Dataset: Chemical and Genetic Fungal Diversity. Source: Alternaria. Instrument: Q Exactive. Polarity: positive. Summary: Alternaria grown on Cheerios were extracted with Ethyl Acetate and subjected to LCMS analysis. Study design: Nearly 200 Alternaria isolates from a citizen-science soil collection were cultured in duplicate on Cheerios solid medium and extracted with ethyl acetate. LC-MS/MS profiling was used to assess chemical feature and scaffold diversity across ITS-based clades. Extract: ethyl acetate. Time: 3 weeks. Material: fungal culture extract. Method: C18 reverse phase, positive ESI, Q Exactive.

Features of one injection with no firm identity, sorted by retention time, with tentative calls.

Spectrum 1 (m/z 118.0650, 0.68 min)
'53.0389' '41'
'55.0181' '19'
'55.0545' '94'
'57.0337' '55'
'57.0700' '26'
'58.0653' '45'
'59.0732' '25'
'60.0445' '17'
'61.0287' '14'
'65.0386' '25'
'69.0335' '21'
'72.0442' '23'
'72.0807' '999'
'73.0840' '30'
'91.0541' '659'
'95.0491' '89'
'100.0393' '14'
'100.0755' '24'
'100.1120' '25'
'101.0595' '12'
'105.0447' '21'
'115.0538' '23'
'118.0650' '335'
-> Best ion formula, uncertain: C8H8N+.

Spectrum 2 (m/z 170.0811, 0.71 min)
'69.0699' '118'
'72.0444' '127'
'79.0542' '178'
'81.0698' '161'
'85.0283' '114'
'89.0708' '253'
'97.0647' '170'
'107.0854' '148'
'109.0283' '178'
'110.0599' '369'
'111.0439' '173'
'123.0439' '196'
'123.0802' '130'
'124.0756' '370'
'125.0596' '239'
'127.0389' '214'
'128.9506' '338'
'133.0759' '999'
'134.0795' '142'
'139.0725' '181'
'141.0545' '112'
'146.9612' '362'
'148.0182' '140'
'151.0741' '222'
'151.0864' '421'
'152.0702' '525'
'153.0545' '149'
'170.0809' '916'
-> Ion formula C8H12NO3+; adduct and structure open.
Peak formulas, by exact mass: 69.0699 C5H9+; 72.0444 C3H6NO+; 79.0542 C6H7+; 81.0698 C6H9+; 85.0283 C4H5O2+; 97.0647 C6H9O+; 109.0283 C6H5O2+; 110.0599 C6H8NO+; 111.0439 C6H7O2+; 123.0439 C7H7O2+; 124.0756 C7H10NO+; 125.0596 C7H9O2+; 127.0389 C6H7O3+; 141.0545 C7H9O3+; 152.0702 C8H10NO2+; 153.0545 C8H9O3+; 170.0809 C8H12NO3+ (precursor)

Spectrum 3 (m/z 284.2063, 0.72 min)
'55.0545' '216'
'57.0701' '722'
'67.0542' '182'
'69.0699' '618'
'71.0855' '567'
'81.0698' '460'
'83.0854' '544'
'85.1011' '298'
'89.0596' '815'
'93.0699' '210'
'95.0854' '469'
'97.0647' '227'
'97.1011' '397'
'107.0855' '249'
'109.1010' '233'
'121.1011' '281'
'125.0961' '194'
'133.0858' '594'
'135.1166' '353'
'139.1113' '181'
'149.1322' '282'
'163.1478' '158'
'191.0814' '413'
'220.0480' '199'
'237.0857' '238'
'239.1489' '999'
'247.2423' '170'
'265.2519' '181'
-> Likely formula C12H26O6 ([M+NH4]+, ion C12H30NO6+).
Peak formulas, by exact mass: 55.0545 C4H7+; 57.0701 C4H9+; 67.0542 C5H7+; 69.0699 C5H9+; 71.0855 C5H11+; 81.0698 C6H9+; 83.0854 C6H11+; 85.1011 C6H13+; 89.0596 C4H9O2+; 93.0699 C7H9+; 95.0854 C7H11+; 97.0647 C6H9O+; 97.1011 C7H13+; 107.0855 C8H11+; 109.1010 C8H13+; 121.1011 C9H13+; 125.0961 C8H13O+; 133.0858 C6H13O3+; 135.1166 C10H15+; 139.1113 C9H15O+; 149.1322 C11H17+; 239.1489 C10H23O6+

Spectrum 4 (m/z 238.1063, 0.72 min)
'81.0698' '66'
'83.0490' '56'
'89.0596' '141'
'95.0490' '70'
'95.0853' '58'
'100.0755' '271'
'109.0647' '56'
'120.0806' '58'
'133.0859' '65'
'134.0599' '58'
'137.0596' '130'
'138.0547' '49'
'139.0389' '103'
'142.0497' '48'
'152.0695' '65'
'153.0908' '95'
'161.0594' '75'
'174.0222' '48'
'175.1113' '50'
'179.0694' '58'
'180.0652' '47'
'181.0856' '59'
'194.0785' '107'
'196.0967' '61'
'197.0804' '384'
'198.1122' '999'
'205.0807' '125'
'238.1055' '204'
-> Best ion formula, uncertain: C12H16NO4+.
Peak formulas, by exact mass: 81.0698 C6H9+; 83.0490 C5H7O+; 89.0596 C4H9O2+; 95.0490 C6H7O+; 95.0853 C7H11+; 100.0755 C5H10NO+; 109.0647 C7H9O+; 120.0806 C8H10N+; 133.0859 C6H13O3+; 134.0599 C8H8NO+; 137.0596 C8H9O2+; 138.0547 C7H8NO2+; 139.0389 C7H7O3+; 142.0497 C6H8NO3+; 152.0695 C8H10NO2+; 153.0908 C9H13O2+; 161.0594 C10H9O2+; 179.0694 C10H11O3+; 180.0652 C9H10NO3+; 181.0856 C10H13O3+; 196.0967 C10H14NO3+; 197.0804 C10H13O4+; 238.1055 C12H16NO4+ (precursor)

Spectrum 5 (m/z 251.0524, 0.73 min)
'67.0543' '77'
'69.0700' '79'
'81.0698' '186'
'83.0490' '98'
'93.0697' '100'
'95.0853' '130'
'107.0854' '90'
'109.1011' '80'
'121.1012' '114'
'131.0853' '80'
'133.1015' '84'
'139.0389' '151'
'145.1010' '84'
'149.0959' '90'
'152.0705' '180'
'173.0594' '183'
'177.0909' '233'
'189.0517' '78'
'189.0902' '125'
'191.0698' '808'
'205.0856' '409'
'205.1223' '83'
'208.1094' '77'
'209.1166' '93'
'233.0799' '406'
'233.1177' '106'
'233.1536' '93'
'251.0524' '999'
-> Ion formula C10H12NaO6+; adduct and structure open. A better scan would help confirm this.

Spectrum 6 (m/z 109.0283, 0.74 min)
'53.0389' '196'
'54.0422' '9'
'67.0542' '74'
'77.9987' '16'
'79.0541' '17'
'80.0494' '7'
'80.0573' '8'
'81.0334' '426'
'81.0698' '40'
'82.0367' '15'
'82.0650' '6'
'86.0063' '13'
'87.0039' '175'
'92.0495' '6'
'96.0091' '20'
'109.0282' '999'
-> Tentatively 5-Hydroxymethyl-2-furancarboxaldehyde, O=Cc1ccc(CO)o1 or a related isomer (C6H6O3, [M+H-H2O]+).
Peak formulas, by exact mass: 53.0389 C4H5+; 81.0334 C5H5O+; 109.0282 C6H5O2+ (precursor)
Structure candidates, most likely first: 5-Hydroxymethyl-2-furancarboxaldehyde, O=Cc1ccc(CO)o1 as [M+H-H2O]+, p=0.27; 1,4-benzoquinone, O=C1C=CC(=O)C=C1 as [M+H]+, p=0.04; not listed, p=0.69

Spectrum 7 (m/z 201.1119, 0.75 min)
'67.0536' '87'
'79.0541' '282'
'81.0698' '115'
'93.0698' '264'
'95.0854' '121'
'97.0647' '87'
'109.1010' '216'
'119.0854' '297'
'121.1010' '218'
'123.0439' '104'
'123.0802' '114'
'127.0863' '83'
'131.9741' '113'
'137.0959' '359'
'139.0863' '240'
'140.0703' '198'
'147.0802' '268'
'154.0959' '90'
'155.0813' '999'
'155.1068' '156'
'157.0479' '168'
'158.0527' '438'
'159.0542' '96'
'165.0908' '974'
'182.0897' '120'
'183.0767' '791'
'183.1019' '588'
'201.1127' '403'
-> Likely formula C10H16O4 ([M+H]+, ion C10H17O4+).
Peak formulas, by exact mass: 67.0536 C5H7+; 79.0541 C6H7+; 81.0698 C6H9+; 93.0698 C7H9+; 95.0854 C7H11+; 97.0647 C6H9O+; 109.1010 C8H13+; 119.0854 C9H11+; 121.1010 C9H13+; 123.0439 C7H7O2+; 123.0802 C8H11O+; 137.0959 C9H13O+; 147.0802 C10H11O+; 155.1068 C9H15O2+; 165.0908 C10H13O2+; 183.1019 C10H15O3+; 201.1127 C10H17O4+ (precursor)

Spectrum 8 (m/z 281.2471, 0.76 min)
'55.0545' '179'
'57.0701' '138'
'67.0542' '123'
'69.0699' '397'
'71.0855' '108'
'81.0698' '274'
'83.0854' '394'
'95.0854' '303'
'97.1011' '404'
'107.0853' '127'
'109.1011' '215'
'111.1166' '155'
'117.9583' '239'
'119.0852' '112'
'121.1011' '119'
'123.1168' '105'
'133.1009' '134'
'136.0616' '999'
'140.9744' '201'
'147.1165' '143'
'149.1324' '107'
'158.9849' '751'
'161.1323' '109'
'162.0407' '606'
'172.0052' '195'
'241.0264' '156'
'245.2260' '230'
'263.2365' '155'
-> Ion formula C18H33O2+; adduct and structure open.
Peak formulas, by exact mass: 55.0545 C4H7+; 57.0701 C4H9+; 67.0542 C5H7+; 69.0699 C5H9+; 71.0855 C5H11+; 81.0698 C6H9+; 83.0854 C6H11+; 95.0854 C7H11+; 97.1011 C7H13+; 107.0853 C8H11+; 109.1011 C8H13+; 111.1166 C8H15+; 119.0852 C9H11+; 121.1011 C9H13+; 123.1168 C9H15+; 133.1009 C10H13+; 147.1165 C11H15+; 149.1324 C11H17+; 245.2260 C18H29+; 263.2365 C18H31O+

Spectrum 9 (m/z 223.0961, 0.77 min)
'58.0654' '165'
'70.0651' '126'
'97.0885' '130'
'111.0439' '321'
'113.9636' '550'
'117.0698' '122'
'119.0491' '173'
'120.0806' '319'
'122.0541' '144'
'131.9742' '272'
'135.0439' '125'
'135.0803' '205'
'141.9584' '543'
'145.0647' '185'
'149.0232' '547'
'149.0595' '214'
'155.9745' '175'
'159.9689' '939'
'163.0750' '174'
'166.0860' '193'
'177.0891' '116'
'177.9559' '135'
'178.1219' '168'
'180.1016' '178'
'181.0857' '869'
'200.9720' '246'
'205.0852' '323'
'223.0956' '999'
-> Mass differences fit H2O to 205.0852, C2H2O to 181.0857, C2H4O2 to 163.0750. Low-mass fragments fit 135.0803 C9H11O+, 120.0806 C8H10N+, 117.0698 C9H9+, 111.0439 C6H7O2+, 70.0651 C4H8N+, 58.0654 C3H8N+.

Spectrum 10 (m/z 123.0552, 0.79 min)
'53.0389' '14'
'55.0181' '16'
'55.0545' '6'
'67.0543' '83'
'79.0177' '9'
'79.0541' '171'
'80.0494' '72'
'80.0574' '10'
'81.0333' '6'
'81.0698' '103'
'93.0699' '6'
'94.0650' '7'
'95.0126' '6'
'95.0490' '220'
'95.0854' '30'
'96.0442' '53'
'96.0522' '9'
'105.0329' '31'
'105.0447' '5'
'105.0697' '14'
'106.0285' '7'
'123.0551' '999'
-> Ion formula C6H7N2O+; adduct and structure open.

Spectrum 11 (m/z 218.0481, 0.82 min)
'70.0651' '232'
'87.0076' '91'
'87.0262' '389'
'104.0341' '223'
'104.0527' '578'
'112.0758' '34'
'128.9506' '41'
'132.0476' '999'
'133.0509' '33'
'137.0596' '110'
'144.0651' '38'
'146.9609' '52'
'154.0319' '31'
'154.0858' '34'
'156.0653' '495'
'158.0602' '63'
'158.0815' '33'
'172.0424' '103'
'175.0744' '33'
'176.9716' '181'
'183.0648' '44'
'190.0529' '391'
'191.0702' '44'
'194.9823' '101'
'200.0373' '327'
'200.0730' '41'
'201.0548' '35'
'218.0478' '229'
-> Best ion formula, uncertain: C8H12NO4S+.
Peak formulas, by exact mass: 70.0651 C4H8N+; 87.0076 C3H3O3+; 87.0262 C4H7S+; 104.0341 C3H6NO3+; 104.0527 C4H10NS+; 132.0476 C5H10NOS+; 137.0596 C8H9O2+; 156.0653 C7H10NO3+; 172.0424 C7H10NO2S+; 190.0529 C7H12NO3S+; 200.0373 C8H10NO3S+; 218.0478 C8H12NO4S+ (precursor)

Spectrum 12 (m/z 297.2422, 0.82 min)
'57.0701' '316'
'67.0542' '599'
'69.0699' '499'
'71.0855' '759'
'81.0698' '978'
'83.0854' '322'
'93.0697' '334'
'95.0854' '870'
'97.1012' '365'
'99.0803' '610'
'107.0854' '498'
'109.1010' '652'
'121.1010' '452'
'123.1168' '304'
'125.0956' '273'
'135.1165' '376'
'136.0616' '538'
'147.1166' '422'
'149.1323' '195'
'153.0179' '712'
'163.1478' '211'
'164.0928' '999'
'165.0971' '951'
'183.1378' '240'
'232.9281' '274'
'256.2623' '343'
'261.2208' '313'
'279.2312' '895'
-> Ion formula C18H33O3+; adduct and structure open.
Peak formulas, by exact mass: 57.0701 C4H9+; 67.0542 C5H7+; 69.0699 C5H9+; 71.0855 C5H11+; 81.0698 C6H9+; 83.0854 C6H11+; 93.0697 C7H9+; 95.0854 C7H11+; 97.1012 C7H13+; 99.0803 C6H11O+; 107.0854 C8H11+; 109.1010 C8H13+; 121.1010 C9H13+; 123.1168 C9H15+; 125.0956 C8H13O+; 135.1165 C10H15+; 147.1166 C11H15+; 149.1323 C11H17+; 163.1478 C12H19+; 183.1378 C11H19O2+; 261.2208 C18H29O+; 279.2312 C18H31O2+

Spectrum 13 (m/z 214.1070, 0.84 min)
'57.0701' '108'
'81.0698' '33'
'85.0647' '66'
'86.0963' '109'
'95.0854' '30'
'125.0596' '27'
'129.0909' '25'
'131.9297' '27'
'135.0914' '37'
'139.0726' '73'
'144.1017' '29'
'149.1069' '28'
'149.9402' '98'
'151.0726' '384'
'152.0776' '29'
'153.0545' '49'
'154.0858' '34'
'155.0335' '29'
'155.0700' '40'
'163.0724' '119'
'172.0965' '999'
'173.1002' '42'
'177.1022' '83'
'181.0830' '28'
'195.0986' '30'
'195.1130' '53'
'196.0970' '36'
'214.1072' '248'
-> Likely formula C10H15NO4 ([M+H]+, ion C10H16NO4+).
Peak formulas, by exact mass: 57.0701 C4H9+; 85.0647 C5H9O+; 86.0963 C5H12N+; 153.0545 C8H9O3+; 172.0965 C8H14NO3+; 214.1072 C10H16NO4+ (precursor)

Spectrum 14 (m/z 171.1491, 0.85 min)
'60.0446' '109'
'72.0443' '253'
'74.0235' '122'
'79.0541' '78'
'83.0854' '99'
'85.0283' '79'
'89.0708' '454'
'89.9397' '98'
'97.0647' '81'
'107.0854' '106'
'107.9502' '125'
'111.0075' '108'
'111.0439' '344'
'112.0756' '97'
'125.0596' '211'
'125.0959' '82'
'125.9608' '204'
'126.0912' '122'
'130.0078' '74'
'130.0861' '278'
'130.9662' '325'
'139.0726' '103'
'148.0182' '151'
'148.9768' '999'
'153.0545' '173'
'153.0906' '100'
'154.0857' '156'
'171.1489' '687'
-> Best ion formula, uncertain: C9H19N2O+. A better scan would help confirm this. Much of the strong signal is not assigned to this ion.

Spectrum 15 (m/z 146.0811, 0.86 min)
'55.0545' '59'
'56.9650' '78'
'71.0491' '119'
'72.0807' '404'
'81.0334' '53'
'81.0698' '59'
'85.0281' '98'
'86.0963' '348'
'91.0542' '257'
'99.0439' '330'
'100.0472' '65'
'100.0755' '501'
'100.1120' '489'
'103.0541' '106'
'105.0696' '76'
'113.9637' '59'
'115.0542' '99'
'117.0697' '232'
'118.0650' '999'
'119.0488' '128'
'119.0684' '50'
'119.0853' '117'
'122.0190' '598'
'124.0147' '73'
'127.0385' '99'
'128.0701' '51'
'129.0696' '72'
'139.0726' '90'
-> Likely formula C6H11NO3 ([M+H]+, ion C6H12NO3+).

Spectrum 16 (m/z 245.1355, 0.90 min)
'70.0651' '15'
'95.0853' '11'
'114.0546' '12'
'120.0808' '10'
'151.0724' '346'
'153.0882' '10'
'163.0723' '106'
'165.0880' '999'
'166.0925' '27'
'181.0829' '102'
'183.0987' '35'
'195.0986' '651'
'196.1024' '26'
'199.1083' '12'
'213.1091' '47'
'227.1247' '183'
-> Likely formula C8H16N6O3 ([M+H]+, ion C8H17N6O3+).
Peak formulas, by exact mass: 163.0723 C6H7N6+; 165.0880 C6H9N6+; 181.0829 C6H9N6O+; 195.0986 C7H11N6O+; 213.1091 C7H13N6O2+; 227.1247 C8H15N6O2+
Structure candidates for C8H16N6O3 [M+H]+, most likely first: COCNc1nc(NCO)nc(NCOC)n1, p=0.30; COCN(COC)c1nc(N)nc(NCO)n1, p=0.18; not listed, p=0.52

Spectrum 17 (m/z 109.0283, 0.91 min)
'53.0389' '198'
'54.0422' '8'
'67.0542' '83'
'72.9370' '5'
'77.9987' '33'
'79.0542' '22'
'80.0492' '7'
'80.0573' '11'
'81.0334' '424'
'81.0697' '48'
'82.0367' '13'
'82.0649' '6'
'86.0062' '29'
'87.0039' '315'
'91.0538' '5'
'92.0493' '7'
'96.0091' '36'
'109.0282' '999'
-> [M+H-H2O]+ of C6H6O3; best candidate, uncertain: 5-Hydroxymethyl-2-furancarboxaldehyde, O=Cc1ccc(CO)o1.
Peak formulas, by exact mass: 53.0389 C4H5+; 81.0334 C5H5O+; 109.0282 C6H5O2+ (precursor)
Structure candidates, most likely first: 5-Hydroxymethyl-2-furancarboxaldehyde, O=Cc1ccc(CO)o1 as [M+H-H2O]+, p=0.55; 1,4-benzoquinone, O=C1C=CC(=O)C=C1 as [M+H]+, p=0.04; not listed, p=0.41

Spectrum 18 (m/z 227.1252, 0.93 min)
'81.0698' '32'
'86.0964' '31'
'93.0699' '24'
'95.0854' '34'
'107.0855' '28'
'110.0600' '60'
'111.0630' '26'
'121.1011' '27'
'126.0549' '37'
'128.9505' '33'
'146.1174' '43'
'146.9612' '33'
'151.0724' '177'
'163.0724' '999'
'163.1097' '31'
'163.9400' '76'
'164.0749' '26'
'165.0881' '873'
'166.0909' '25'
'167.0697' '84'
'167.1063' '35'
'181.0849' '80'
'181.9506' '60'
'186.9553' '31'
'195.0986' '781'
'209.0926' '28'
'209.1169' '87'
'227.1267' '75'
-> Mass differences fit CH4O to 195.0986. Formula candidates: C10H20NaO4+ (56% of fragment height).

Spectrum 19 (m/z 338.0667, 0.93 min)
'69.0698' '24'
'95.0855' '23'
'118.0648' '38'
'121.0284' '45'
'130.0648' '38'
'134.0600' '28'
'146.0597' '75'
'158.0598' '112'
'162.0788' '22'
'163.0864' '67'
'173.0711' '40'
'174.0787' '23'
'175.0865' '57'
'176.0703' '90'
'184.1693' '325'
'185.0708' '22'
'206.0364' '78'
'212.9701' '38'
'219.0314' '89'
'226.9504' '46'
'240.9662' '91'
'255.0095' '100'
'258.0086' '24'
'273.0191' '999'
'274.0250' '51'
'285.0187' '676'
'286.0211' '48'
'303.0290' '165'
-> Likely formula C12H14Cl2N2O4 ([M+NH4]+, ion C12H18Cl2N3O4+). Class: Benzene and substituted derivatives.
Peak formulas, by exact mass: 121.0284 C7H5O2+; 146.0597 C9H8NO+; 158.0598 C10H8NO+; 163.0864 C9H11N2O+; 175.0865 C10H11N2O+; 176.0703 C10H10NO2+; 206.0364 C11H9ClNO+; 219.0314 C11H8ClN2O+; 273.0191 C11H11Cl2N2O2+; 285.0187 C12H11Cl2N2O2+; 303.0290 C12H13Cl2N2O3+
Structure candidates for C12H14Cl2N2O4 [M+NH4]+, most likely first: NC(=O)c1ccc(C(O)C(CO)NC(=O)C(Cl)Cl)cc1, p=0.18; O=CNc1ccc(C(O)C(CO)NC(=O)C(Cl)Cl)cc1 (in silico), p=0.12; not listed, p=0.70
